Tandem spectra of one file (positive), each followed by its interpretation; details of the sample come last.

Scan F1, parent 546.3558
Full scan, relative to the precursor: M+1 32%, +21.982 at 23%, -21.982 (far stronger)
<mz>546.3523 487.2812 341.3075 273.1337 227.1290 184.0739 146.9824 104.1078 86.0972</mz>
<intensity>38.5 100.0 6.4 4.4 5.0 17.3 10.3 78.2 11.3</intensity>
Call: Composition C26H54NNaO7P+; not identified further. Likely class: Glycerophospholipids. Elutes at 3.4 min. Energy setting: 25.
Peak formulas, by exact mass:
m/z 86.0972 C5H12N+
m/z 104.1078 C5H14NO+
m/z 146.9824 C2H5NaO4P+
m/z 227.1290 C12H19O4+
m/z 341.3075 C21H41O3+
m/z 546.3523 C26H54NNaO7P+ precursor

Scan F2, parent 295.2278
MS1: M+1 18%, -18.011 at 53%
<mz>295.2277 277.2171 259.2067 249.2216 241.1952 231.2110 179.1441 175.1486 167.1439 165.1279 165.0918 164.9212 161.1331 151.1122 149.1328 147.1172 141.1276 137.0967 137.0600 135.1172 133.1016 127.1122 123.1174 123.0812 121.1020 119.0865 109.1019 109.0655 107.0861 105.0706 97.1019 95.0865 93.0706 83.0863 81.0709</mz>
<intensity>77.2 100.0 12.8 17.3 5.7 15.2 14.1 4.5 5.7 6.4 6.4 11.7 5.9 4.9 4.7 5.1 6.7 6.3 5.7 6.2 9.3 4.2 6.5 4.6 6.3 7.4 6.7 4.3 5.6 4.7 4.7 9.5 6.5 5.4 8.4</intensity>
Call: Ion C18H31O3+, likely [M+H]+ of C18H30O3; structure open. Elutes at 3.4 min. Energy setting: 25.

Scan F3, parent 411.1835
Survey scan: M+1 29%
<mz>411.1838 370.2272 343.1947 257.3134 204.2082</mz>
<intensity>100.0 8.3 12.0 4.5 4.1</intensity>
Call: Ion formula probably C25H23N4O2+. Elutes at 3.4 min. Energy setting: 25.

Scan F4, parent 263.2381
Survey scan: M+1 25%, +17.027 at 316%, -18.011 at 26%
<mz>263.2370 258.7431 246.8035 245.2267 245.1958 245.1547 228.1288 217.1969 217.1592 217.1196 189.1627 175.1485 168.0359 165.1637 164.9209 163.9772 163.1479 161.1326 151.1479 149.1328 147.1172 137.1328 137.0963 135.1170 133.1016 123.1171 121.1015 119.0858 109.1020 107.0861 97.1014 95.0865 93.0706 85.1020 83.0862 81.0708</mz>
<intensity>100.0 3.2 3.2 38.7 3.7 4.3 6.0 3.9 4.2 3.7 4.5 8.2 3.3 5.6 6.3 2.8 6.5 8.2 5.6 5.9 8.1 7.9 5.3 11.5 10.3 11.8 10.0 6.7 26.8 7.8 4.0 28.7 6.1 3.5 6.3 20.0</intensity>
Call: Precursor loses C2H6O to 217.1969. Small ions: 133.1016 C10H13+, 123.1171 C9H15+, 121.1015 C9H13+, 109.1020 C8H13+, 107.0861 C8H11+, 97.1014 C7H13+, 95.0865 C7H11+, 93.0706 C7H9+, 85.1020 C6H13+, 83.0862 C6H11+, 81.0708 C6H9+. Elutes at 3.4 min. Energy setting: 25.

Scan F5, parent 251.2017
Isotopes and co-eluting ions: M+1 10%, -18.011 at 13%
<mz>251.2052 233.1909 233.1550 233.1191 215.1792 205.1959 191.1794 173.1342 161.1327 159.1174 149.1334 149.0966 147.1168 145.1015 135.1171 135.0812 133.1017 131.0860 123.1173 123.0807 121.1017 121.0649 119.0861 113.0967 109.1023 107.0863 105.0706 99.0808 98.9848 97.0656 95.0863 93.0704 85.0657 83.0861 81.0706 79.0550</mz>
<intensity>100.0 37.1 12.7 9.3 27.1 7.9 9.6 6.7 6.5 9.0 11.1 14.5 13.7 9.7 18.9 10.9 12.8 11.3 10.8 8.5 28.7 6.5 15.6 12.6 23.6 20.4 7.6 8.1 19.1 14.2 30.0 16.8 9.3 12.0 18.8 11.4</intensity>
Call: Precursor loses H2O to 233.1909, CH2O2 to 205.1959. Tentative formulas, best first: C16H27O2+ (score 0.94, explains 75%). Under C16H27O2+: fragments: 233.1909 C16H25O+, 205.1959 C15H25+, 173.1342 C13H17+, 149.1334 C11H17+, 149.0966 C10H13O+, 135.1171 C10H15+, 135.0812 C9H11O+, 133.1017 C10H13+, 131.0860 C10H11+, 123.1173 C9H15+, 123.0807 C8H11O+, 121.1017 C9H13+, 121.0649 C8H9O+, 119.0861 C9H11+, 113.0967 C7H13O+, 109.1023 C8H13+, 107.0863 C8H11+, 105.0706 C8H9+, 99.0808 C6H11O+, 97.0656 C6H9O+, 95.0863 C7H11+, 93.0704 C7H9+, 85.0657 C5H9O+, 83.0861 C6H11+, 81.0706 C6H9+, 79.0550 C6H7+. Elutes at 3.4 min. Energy setting: 25.

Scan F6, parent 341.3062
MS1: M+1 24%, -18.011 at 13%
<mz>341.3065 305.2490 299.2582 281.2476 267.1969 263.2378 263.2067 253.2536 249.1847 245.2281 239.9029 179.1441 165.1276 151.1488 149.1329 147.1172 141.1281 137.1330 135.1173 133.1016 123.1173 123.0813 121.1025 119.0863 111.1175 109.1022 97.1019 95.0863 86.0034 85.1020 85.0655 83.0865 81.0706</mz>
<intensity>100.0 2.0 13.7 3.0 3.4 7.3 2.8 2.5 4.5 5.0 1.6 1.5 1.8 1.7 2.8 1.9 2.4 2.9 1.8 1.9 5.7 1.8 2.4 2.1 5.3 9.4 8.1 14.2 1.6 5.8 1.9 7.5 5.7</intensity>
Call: Probably MG 18:0, C21H42O4, as [M+H-H2O]+. Elutes at 3.4 min. Energy setting: 25.
Peak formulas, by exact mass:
m/z 81.0706 C6H9+
m/z 83.0865 C6H11+
m/z 85.0655 C5H9O+
m/z 85.1020 C6H13+
m/z 95.0863 C7H11+
m/z 97.1019 C7H13+
m/z 109.1022 C8H13+
m/z 111.1175 C8H15+
m/z 119.0863 C9H11+
m/z 121.1025 C9H13+
m/z 123.0813 C8H11O+
m/z 123.1173 C9H15+
m/z 133.1016 C10H13+
m/z 135.1173 C10H15+
m/z 137.1330 C10H17+
m/z 141.1281 C9H17O+
m/z 147.1172 C11H15+
m/z 149.1329 C11H17+
m/z 151.1488 C11H19+
m/z 179.1441 C12H19O+
m/z 245.2281 C18H29+
m/z 253.2536 C17H33O+
m/z 341.3065 C21H41O3+ precursor

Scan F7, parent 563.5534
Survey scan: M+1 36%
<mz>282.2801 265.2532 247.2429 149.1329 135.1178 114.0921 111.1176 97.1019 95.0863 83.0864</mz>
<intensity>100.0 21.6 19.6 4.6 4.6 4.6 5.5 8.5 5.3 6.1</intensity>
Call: Composition C36H71N2O2+; not identified further. Elutes at 3.5 min. Energy setting: 25.

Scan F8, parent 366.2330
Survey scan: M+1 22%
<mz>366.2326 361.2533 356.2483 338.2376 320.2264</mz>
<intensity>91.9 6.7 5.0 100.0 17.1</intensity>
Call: Tentative formulas, best first: C19H33N3O2P+ (score 0.41, explains 61%). Elutes at 3.5 min. Energy setting: 25.

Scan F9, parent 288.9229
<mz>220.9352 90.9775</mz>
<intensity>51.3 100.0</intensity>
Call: Reads as inorganic or metal-containing ion. This scan alone may not settle the call. Elutes at 3.4 min. Energy setting: 25.

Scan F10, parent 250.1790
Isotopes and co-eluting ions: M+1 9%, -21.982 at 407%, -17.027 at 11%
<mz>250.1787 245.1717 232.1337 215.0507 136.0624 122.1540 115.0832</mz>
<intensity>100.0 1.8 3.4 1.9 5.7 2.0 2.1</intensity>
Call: Composition C13H25NNaO2+; not identified further. This ion alone may not settle the call. Elutes at 3.4 min. Energy setting: 25.

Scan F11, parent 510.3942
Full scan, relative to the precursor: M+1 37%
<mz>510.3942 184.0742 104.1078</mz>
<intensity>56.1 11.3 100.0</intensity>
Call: Probably LPC O-18:0, C26H56NO6P, as [M+H]+. Elutes at 3.4 min. Energy setting: 25.
Peak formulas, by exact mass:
m/z 104.1078 C5H14NO+
m/z 184.0742 C5H15NO4P+
m/z 510.3942 C26H57NO6P+ precursor

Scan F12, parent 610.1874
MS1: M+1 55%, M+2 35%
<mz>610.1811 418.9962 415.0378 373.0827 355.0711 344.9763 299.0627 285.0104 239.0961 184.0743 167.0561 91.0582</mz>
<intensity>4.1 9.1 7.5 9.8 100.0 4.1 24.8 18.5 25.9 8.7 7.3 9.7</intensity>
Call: Reads as siloxane background ion. Elutes at 3.4 min. Energy setting: 25.

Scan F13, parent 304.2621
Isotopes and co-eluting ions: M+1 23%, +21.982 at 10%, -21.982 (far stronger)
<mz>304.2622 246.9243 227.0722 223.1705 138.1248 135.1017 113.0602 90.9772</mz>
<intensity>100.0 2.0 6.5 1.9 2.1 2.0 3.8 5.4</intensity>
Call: Composition C18H35NNaO+; not identified further. This ion alone may not settle the call. Elutes at 3.4 min. Energy setting: 25.

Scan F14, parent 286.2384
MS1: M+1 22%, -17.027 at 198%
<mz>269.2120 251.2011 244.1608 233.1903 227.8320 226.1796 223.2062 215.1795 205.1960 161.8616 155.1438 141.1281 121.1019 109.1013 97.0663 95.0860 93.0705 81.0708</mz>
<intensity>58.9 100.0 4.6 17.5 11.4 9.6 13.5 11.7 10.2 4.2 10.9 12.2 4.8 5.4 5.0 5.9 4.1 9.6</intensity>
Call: Ion C16H32NO3+, likely [M+NH4]+ of C16H28O3; structure open. Elutes at 3.5 min. Energy setting: 25.

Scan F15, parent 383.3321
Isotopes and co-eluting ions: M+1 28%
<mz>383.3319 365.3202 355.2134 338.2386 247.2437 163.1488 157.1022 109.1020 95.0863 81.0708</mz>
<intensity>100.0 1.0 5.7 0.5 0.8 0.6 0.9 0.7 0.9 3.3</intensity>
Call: Composition C27H43O+; not identified further. Likely class: Steroids and steroid derivatives. Elutes at 3.4 min. Energy setting: 25.
Possible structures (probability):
3,5-cholestadien-7-one, CC(C)CCCC(C)C1CCC2C3C(=O)C=C4C=CCCC4(C)C3CCC12C as [M+H]+ (37%)
CC(C)CCCC(C)C1CCC2C3=CC=C4CC(=O)CCC4(C)C3CCC21C as [M+H]+ (10%)
CC(C)CCCC(C)C1CCC2C3C(C=O)=C4C=CCCC4(C)C3CCC12C as [M+H]+ (8%)
CC1=C(C#CC2=CCCC3(C)C2CCC3C(C)CCCC(C)C)CC(O)CC1 as [M+H]+ (7%)
7-Oxocholesterol, CC(C)CCCC(C)C1CCC2C3C(=O)C=C4CC(O)CCC4(C)C3CCC12C as [M+H-H2O]+ (3%)
none of these (35%)
Peak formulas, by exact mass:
m/z 81.0708 C6H9+
m/z 95.0863 C7H11+
m/z 109.1020 C8H13+
m/z 157.1022 C12H13+
m/z 163.1488 C12H19+
m/z 247.2437 C18H31+
m/z 383.3319 C27H43O+ precursor

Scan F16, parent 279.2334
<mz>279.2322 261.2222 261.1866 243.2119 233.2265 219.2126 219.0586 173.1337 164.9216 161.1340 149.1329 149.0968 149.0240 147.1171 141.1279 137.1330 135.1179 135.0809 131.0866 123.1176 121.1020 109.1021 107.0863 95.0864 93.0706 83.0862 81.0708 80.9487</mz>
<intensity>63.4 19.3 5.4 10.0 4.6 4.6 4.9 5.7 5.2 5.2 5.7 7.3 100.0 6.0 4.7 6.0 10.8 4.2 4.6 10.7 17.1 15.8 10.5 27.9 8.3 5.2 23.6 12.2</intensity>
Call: Composition C18H31O2+; not identified further. The spectrum may be mixed. Elutes at 3.4 min. Energy setting: 25.

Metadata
MS platform: Thermo Q Exactive Plus Orbitrap
Run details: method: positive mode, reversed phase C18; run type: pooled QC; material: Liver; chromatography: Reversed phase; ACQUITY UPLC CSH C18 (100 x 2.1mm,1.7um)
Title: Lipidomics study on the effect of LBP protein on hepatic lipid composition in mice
